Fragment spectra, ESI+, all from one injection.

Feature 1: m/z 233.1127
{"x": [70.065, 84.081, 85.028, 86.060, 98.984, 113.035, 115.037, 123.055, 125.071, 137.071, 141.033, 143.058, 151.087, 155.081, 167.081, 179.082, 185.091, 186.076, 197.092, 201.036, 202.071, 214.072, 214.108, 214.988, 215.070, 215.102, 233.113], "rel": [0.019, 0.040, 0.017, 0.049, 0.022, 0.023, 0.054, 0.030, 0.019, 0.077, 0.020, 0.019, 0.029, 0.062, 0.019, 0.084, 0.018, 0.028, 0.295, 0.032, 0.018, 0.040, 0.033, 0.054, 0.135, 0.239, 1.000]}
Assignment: Ion C9H17N2O5+, likely [M+H]+ of C9H16N2O5; structure open. Estimated probability 0.72. RT = 40 s.
Structure candidates, most likely first: CC(O)c1ncc(C(O)C(O)C(O)CO)[nH]1 as [M+H]+ (0.21); CC(O)C(N)C1OC(O)(C(=O)O)CC(O)C1N as [M+H-H2O]+ (0.11); CC(=O)NC1C2OCC(CN)(O2)C(O)C1O as [M+H]+ (0.06); other (0.62)
Fragment ions: 233.113: C9H17N2O5+ (precursor); 215.102: C9H15N2O4+ (H2O lost); 202.071: C8H12NO5+ (CH5N lost); 197.092: C9H13N2O3+ (2 H2O lost); 186.076: C8H12NO4+ (CH5NO lost); 185.091: C8H13N2O3+ (CH4O2 lost); 179.082: C9H11N2O2+ (3 H2O lost); 167.081: C8H11N2O2+ (CH6O3 lost); 155.081: C7H11N2O2+ (C2H6O3 lost); 151.087: C8H11N2O+ (CH6O4 lost); 137.071: C7H9N2O+ (C2H8O4 lost); 125.071: C6H9N2O+ (C3H8O4 lost); 123.055: C6H7N2O+ (C3H10O4 lost); 113.035: C4H5N2O2+ (C5H12O3 lost); 86.060: C4H8NO+ (C5H9NO4 lost); 85.028: C4H5O2+ (C5H12N2O3 lost); 84.081: C5H10N+ (C4H7NO5 lost); 70.065: C4H8N+ (C5H9NO5 lost)

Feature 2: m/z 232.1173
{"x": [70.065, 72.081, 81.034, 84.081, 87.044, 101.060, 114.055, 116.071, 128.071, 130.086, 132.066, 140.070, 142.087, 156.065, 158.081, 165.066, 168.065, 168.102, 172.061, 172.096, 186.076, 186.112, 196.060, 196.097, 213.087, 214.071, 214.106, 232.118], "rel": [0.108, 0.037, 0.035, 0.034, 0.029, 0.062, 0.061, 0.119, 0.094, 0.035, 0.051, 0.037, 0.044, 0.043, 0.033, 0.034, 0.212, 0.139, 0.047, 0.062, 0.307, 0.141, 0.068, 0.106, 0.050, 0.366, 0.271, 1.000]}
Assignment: The ion is C10H18NO5+. Estimated probability 0.99. RT = 43 s.
Fragment ions: 232.118: C10H18NO5+ (precursor); 214.106: C10H16NO4+ (H2O lost); 196.097: C10H14NO3+ (2 H2O lost); 186.112: C9H16NO3+ (CH2O2 lost); 186.076: C8H12NO4+ (C2H6O lost); 172.096: C8H14NO3+ (C2H4O2 lost); 172.061: C7H10NO4+ (C3H8O lost); 168.102: C9H14NO2+ (CH2O2 + H2O lost); 168.065: C8H10NO3+ (C2H8O2 lost); 158.081: C7H12NO3+ (C3H6O2 lost); 156.065: C7H10NO3+ (C3H8O2 lost); 142.087: C7H12NO2+ (C3H6O3 lost); 140.070: C7H10NO2+ (C3H8O3 lost); 132.066: C5H10NO3+ (C5H8O2 lost); 130.086: C6H12NO2+ (C4H6O3 lost); 128.071: C6H10NO2+ (C4H8O3 lost); 116.071: C5H10NO2+ (C5H8O3 lost); 114.055: C5H8NO2+ (C5H10O3 lost); 101.060: C5H9O2+ (C5H9NO3 lost); 87.044: C4H7O2+ (C6H11NO3 lost); 84.081: C5H10N+ (C5H8O5 lost); 81.034: C5H5O+ (C5H13NO4 lost); 72.081: C4H10N+ (C6H8O5 lost); 70.065: C4H8N+ (C6H10O5 lost)

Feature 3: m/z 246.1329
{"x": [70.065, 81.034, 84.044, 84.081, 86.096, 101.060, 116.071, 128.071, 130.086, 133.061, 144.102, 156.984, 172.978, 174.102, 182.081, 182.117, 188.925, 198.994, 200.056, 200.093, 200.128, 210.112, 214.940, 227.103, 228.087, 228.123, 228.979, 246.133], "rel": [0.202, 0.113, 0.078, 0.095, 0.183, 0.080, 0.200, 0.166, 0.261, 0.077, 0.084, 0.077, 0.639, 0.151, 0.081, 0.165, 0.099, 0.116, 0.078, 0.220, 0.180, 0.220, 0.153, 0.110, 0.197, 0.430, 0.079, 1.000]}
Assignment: Ion C11H20NO5+, likely [M+H]+ of C11H19NO5; structure open. Class: Carboxylic acids and derivatives. Estimated probability 0.93. RT = 44 s.
Fragment ions: 246.133: C11H20NO5+ (precursor); 228.123: C11H18NO4+ (H2O lost); 210.112: C11H16NO3+ (2 H2O lost); 200.128: C10H18NO3+ (CH2O2 lost); 182.117: C10H16NO2+ (CH2O2 + H2O lost); 182.081: C9H12NO3+ (C2H8O2 lost); 144.102: C7H14NO2+ (C4H6O3 lost); 130.086: C6H12NO2+ (C5H8O3 lost); 128.071: C6H10NO2+ (C5H10O3 lost); 116.071: C5H10NO2+ (C6H10O3 lost); 101.060: C5H9O2+ (C6H11NO3 lost); 86.096: C5H12N+ (C6H8O5 lost); 84.081: C5H10N+ (C6H10O5 lost); 84.044: C4H6NO+ (C7H14O4 lost); 81.034: C5H5O+ (C6H15NO4 lost); 70.065: C4H8N+ (C7H12O5 lost)

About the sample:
Sample origin: Equus quagga boehmi
Acquired on: Q Exactive
Study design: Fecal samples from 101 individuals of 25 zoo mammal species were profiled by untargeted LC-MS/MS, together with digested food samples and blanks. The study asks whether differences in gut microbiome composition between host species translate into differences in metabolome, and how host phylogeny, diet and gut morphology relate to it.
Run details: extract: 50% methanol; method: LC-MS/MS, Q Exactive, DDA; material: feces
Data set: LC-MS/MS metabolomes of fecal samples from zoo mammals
